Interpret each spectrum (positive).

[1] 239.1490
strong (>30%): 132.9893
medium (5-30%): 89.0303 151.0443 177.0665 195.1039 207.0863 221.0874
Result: The ion is C10H23O6+. This scan alone may not settle the call. Much of the strong signal is not assigned to this ion. Observed at 156 s.

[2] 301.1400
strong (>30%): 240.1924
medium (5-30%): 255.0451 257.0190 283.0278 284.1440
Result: Ion formula probably C16H22NaO4+. This scan alone may not settle the call. Much of the strong signal is not assigned to this ion. Observed at 153 s.

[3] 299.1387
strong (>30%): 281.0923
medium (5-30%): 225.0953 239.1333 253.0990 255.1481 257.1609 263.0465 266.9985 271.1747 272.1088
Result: Ion formula probably C17H19N2O3+. This scan alone may not settle the call. Much of the strong signal is not assigned to this ion. Observed at 152 s.

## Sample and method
Organism: Homo sapiens
Acquired on: LTQ Velos ETD
Run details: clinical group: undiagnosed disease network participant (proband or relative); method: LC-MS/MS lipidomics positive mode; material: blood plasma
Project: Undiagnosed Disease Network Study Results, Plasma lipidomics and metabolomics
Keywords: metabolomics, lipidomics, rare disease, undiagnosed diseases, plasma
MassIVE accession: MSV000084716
